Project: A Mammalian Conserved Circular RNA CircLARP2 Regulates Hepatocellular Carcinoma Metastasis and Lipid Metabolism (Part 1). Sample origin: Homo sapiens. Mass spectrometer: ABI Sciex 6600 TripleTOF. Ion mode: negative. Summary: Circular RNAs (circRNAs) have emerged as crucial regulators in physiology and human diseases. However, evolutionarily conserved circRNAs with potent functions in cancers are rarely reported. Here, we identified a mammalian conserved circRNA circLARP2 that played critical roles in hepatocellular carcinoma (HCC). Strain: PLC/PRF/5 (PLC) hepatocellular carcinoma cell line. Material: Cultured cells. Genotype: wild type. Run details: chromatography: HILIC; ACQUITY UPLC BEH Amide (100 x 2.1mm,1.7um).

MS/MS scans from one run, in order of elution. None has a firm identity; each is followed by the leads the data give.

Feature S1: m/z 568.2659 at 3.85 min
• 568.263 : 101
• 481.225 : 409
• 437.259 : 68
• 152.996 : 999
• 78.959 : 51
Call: Tentatively the lipid LPS 22:6 (C28H44NO9P, [M-H]-). This scan alone may not settle the call.

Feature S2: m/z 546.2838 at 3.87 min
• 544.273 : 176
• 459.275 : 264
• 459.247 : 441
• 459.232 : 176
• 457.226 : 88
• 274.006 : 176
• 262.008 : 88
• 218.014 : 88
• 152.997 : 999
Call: Likely formula C24H48NO9P ([M+Na-2H]-, ion C24H46NNaO9P-). Another ion of the same compound would help confirm this.

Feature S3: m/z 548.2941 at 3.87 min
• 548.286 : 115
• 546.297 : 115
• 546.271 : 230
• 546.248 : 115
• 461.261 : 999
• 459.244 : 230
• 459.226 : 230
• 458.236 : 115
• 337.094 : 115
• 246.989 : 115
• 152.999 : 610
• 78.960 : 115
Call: Tentative composition C26H47NO9P-.

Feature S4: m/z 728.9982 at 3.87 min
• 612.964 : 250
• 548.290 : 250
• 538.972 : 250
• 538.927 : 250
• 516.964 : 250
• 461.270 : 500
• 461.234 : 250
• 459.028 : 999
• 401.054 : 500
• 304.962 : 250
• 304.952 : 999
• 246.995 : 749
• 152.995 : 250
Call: Ranked ion formulas (unconfirmed): C26H18O23P-, score 0.38.

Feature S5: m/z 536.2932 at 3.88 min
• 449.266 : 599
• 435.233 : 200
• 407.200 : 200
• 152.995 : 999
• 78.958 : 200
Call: Ranked ion formulas (unconfirmed): C25H48NO7P2-, score 0.34. The spectrum may be mixed.

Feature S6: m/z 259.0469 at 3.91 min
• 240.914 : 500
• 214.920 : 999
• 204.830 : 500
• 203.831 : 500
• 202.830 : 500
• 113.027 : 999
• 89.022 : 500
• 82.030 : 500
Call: Likely inorganic or metal-containing ion.

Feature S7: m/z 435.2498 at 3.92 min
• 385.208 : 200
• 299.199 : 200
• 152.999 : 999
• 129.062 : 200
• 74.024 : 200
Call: Tentative composition C21H40O7P-. This scan alone may not settle the call. Much of the strong signal is not assigned to this ion. The spectrum may be mixed.

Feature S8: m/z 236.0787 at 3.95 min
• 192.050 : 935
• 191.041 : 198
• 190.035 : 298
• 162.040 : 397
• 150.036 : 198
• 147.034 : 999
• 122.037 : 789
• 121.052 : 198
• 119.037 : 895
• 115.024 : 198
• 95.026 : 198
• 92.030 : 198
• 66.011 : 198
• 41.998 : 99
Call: Ion formula C9H10N5O3-; adduct and structure open. This scan alone may not settle the call. Much of the strong signal is not assigned to this ion.

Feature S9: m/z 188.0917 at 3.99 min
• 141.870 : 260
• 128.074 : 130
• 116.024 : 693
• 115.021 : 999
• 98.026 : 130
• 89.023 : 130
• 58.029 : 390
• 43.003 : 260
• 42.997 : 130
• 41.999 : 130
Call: Low-mass fragments fit 89.023 C3H5O3-, 58.029 C2H4NO-. The spectrum may be mixed.

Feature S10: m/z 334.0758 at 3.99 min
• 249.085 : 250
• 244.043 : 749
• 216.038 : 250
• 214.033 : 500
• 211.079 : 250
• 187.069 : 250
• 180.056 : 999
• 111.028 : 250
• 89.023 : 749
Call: Tentative composition C10H15F3NO8-. Another ion of the same compound would help confirm this.

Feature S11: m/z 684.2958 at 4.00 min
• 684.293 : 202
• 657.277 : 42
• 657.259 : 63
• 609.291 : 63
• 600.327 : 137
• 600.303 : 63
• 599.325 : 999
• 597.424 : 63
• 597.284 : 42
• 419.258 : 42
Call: Ranked ion formulas (unconfirmed): C29H51NO15P-, score 0.16.

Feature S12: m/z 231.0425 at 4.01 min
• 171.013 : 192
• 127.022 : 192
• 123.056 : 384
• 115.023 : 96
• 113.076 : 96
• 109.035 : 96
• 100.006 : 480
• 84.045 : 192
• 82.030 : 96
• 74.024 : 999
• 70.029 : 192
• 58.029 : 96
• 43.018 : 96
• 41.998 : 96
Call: Likely formula C8H12N2O4S ([M-H]-, ion C8H11N2O4S-). This scan alone may not settle the call.

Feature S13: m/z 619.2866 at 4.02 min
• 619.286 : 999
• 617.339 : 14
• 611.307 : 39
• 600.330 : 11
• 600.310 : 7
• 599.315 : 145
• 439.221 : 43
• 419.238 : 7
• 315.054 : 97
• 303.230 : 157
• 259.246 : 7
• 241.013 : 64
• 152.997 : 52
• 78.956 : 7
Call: Mass differences fit C6H12O6 to 439.221. Ion formula C27H49NaO12P-; adduct and structure open. Another ion of the same compound would help confirm this.

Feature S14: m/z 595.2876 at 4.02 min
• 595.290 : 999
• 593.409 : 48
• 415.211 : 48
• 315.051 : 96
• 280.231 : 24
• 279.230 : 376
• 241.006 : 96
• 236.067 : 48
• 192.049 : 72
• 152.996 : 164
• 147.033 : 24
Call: Ion formula C27H48O12P-; adduct and structure open.

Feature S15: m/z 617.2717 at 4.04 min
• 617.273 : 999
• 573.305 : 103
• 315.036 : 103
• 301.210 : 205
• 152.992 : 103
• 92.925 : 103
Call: Tentatively the lipid LPI 18:2 (C27H49O12P, [M+Na-2H]-). Another ion of the same compound would help confirm this.

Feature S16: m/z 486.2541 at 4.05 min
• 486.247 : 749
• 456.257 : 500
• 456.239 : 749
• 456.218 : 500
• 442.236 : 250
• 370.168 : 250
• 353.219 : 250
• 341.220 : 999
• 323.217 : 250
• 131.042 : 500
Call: Ranked ion formulas (unconfirmed): C24H40NO7S-, score 0.26.

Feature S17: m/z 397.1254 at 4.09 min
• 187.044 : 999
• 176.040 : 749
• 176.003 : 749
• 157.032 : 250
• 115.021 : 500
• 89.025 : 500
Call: Ranked ion formulas (unconfirmed): C21H21N2O4S-, score 0.11.

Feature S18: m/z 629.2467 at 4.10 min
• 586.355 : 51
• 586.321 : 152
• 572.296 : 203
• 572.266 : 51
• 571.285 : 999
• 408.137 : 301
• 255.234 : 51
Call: Tentative composition C27H47ClO12P-. Another ion of the same compound would help confirm this. Much of the strong signal is not assigned to this ion.

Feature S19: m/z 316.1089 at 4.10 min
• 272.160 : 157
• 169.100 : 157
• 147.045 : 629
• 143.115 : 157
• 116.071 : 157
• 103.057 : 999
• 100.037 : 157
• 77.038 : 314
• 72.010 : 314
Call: Low-mass fragments fit 116.071 C5H10NO2-, 72.010 C2H2NO2-. The spectrum may be mixed.

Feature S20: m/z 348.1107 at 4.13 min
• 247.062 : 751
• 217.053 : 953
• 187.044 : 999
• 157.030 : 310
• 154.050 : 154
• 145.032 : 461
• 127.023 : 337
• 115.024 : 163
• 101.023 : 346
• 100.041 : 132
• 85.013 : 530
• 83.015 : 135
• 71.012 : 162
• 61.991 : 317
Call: Mass differences fit C8H13NO5 to 145.032. Low-mass fragments fit 100.041 C4H6NO2-, 83.015 C4H3O2-, 71.012 C3H3O2-. Ranked ion formulas (unconfirmed): C14H22NO7S-, score 0.42.

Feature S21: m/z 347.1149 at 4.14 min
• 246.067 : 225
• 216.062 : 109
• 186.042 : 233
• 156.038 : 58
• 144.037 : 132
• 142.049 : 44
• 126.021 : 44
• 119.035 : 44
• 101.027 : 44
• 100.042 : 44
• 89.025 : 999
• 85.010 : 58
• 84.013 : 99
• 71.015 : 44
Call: Mass differences fit C8H13NO5 to 144.037. Low-mass fragments fit 89.025 C3H5O3-.

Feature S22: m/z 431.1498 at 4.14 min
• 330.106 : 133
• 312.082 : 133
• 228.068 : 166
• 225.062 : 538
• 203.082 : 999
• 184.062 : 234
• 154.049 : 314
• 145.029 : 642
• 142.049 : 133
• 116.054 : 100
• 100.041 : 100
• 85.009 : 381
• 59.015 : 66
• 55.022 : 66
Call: Mass differences fit C8H13NO5 to 228.068. Low-mass fragments fit 100.041 C4H6NO2-, 59.015 C2H3O2-.

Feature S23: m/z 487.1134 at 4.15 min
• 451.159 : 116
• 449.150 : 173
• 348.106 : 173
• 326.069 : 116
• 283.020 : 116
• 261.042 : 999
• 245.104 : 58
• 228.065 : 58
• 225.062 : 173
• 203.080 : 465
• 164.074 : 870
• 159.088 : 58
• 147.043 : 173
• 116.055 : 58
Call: Ranked ion formulas (unconfirmed): C18H23N4O10S-, score 0.09.

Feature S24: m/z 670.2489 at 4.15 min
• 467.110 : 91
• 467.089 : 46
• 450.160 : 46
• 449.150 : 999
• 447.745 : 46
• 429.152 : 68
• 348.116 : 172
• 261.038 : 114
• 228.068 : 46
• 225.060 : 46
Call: Ranked ion formulas (unconfirmed): C34H40NO13-, score 0.35.

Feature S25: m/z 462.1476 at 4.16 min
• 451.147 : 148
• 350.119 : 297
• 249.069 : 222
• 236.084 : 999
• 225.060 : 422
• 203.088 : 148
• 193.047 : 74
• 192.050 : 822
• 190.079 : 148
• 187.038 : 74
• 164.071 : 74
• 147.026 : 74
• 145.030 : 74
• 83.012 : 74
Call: No annotation.

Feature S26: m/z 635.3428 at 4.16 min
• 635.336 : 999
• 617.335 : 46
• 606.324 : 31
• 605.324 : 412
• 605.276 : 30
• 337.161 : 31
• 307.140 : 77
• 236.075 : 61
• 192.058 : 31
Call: Mass differences fit H2O to 617.335. Ranked ion formulas (unconfirmed): C36H45F2N4O4-, score 0.90. If right, neutral C36H46F2N4O4, [M-H]-.

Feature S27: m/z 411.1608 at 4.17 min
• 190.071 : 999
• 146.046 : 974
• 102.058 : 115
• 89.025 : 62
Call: Low-mass fragments fit 89.025 C3H5O3-. Ranked ion formulas (unconfirmed): C19H27N2O6S-, score 0.17.

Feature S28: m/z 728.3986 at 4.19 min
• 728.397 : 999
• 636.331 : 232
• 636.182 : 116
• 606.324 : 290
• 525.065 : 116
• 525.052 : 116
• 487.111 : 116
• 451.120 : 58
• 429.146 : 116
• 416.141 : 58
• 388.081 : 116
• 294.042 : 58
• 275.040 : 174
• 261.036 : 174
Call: Ranked ion formulas (unconfirmed): C33H63NO14P-, score 0.15.

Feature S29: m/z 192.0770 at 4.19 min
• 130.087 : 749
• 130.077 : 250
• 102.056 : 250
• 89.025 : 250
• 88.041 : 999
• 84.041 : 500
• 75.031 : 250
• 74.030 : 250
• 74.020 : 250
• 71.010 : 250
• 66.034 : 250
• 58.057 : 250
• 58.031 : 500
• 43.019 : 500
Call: Low-mass fragments fit 88.041 C3H6NO2-, 58.031 C2H4NO-, 43.019 C2H3O-. The spectrum may be mixed.
